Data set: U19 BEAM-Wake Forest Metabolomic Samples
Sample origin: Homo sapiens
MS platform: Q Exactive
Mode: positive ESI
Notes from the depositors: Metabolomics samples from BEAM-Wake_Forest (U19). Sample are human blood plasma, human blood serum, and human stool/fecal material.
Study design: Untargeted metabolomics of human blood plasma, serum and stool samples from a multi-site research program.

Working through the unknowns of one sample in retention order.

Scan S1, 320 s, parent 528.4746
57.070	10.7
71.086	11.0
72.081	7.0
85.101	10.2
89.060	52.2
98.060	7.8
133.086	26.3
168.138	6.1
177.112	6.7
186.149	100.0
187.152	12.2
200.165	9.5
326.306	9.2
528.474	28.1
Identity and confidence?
Small ions: 168.138 C10H18NO+, 133.086 C6H13O3+, 98.060 C5H8NO+, 89.060 C4H9O2+, 85.101 C6H13+, 72.081 C4H10N+, 71.086 C5H11+, 57.070 C4H9+. Possible markers: 133.086 (polyethylene glycol unit), 89.060 (polyethylene glycol unit).

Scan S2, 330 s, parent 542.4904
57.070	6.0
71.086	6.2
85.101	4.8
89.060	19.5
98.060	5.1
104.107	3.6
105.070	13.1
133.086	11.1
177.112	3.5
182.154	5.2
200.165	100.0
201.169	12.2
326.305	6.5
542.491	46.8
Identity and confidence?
Ion formula probably C31H64N3O4+.
Assigned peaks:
  57.070 C4H9+
  71.086 C5H11+
  85.101 C6H13+
  98.060 C5H8NO+
  105.070 C8H9+
  182.154 C11H20NO+
  200.165 C11H22NO2+
  326.305 C20H40NO2+
  542.491 C31H64N3O4+ precursor

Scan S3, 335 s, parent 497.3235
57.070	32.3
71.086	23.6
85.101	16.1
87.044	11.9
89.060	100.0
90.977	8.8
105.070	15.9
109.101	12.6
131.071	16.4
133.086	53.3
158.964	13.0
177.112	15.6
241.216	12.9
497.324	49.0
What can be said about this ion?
Formula candidates: C24H50O8P+ (86% of fragment height); C26H45N2O7+ (85% of fragment height). Top candidate: [M+H]+ of C24H49O8P. If C24H50O8P+: main product ions: 241.216 C15H29O2+, 177.112 C8H17O4+, 133.086 C6H13O3+, 131.071 C6H11O3+, 109.101 C8H13+, 105.070 C8H9+, 89.060 C4H9O2+, 87.044 C4H7O2+, 85.101 C6H13+, 71.086 C5H11+, 57.070 C4H9+.

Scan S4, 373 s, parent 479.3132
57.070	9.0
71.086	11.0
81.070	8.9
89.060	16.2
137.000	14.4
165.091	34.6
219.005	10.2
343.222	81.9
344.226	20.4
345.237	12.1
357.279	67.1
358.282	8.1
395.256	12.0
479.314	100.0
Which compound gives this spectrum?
Ion formula probably C29H44NaO4+. The call may need more than this one scan.
Assigned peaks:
  57.070 C4H9+
  71.086 C5H11+
  81.070 C6H9+
  165.091 C10H13O2+
  357.279 C24H37O2+
  395.256 C24H36NaO3+ loss of C5H8O
  479.314 C29H44NaO4+ precursor

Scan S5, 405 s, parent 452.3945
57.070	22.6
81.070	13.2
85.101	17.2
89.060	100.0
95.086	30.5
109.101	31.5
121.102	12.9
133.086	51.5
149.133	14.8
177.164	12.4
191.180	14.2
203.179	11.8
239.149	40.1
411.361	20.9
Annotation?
Ion formula probably C24H54NO6+.
Chance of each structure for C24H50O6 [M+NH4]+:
  CCCCCCCCCCCCCCOCCOCCOCCOCCOCCO, p=31%
  other, p=69%
Assigned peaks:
  57.070 C4H9+
  81.070 C6H9+
  85.101 C6H13+
  95.086 C7H11+
  109.101 C8H13+
  121.102 C9H13+
  149.133 C11H17+
  177.164 C13H21+
  191.180 C14H23+
  203.179 C15H23+
  239.149 C10H23O6+

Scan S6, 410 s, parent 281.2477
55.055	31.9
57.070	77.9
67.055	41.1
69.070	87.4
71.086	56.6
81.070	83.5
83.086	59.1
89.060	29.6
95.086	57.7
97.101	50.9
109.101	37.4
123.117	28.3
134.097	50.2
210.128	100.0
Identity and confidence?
Ion formula C18H33O2+; adduct and structure open.
Chance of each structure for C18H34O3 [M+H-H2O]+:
  10-Oxooctadecanoic acid, CCCCCCCCC(=O)CCCCCCCCC(=O)O, p=30%
  FA 18:1+1O, CCCCCCCCC1OC1CCCCCCCC(=O)O, p=3%
  other, p=67%
Assigned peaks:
  55.055 C4H7+
  57.070 C4H9+
  67.055 C5H7+
  69.070 C5H9+
  71.086 C5H11+
  81.070 C6H9+
  83.086 C6H11+
  95.086 C7H11+
  97.101 C7H13+
  109.101 C8H13+
  123.117 C9H15+

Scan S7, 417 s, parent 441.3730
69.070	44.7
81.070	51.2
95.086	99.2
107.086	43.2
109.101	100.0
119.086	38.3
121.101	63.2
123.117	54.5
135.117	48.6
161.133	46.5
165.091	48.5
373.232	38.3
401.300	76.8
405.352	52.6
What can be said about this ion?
Ion C30H49O2+, likely [M+H]+ of C30H48O2; structure open. Likely class: Prenol lipids.
Chance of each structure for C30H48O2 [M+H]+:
  allobetulone, CC1(C)CCC23CCC4(C)C(CCC5C6(C)CCC(=O)C(C)(C)C6CCC54C)C2C1OC3, p=8%
  Canophyllal, CC1C(=O)CCC2C1(C)CCC1C2(C)CCC2(C)C3CC(C)(C)CCC3(C=O)CCC12C, p=6%
  other, p=86%
Assigned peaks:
  69.070 C5H9+
  81.070 C6H9+
  95.086 C7H11+
  107.086 C8H11+
  109.101 C8H13+
  119.086 C9H11+
  121.101 C9H13+
  123.117 C9H15+
  135.117 C10H15+
  161.133 C12H17+
  165.091 C10H13O2+
  405.352 C30H45+ loss of 2 H2O

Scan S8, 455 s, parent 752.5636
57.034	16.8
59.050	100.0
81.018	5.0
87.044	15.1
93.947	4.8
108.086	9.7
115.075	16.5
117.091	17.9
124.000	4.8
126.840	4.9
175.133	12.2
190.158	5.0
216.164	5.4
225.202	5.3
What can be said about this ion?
Small ions: 117.091 C6H13O2+, 115.075 C6H11O2+, 87.044 C4H7O2+, 59.050 C3H7O+, 57.034 C3H5O+.

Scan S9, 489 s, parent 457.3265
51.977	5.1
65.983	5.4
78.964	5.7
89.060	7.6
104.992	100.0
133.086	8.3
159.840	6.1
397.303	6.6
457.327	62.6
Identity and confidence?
Small ions: 133.086 C6H13O3+, 89.060 C4H9O2+.

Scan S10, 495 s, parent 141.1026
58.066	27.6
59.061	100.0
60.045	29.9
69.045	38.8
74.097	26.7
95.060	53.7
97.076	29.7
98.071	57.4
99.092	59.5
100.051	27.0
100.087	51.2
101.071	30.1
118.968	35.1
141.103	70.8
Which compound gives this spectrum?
Ion C7H13N2O+, likely [M+H]+ of C7H12N2O; structure open.
Assigned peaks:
  58.066 C3H8N+ loss of C4H5NO
  59.061 C2H7N2+ loss of C5H6O
  60.045 C2H6NO+ loss of C5H7N
  69.045 C3H5N2+ loss of C4H8O
  74.097 C4H12N+ loss of C3HNO
  95.060 C5H7N2+ loss of C2H6O
  97.076 C5H9N2+ loss of C2H4O
  99.092 C5H11N2+ loss of C2H2O
  101.071 C4H9N2O+ loss of C3H4
  141.103 C7H13N2O+ precursor
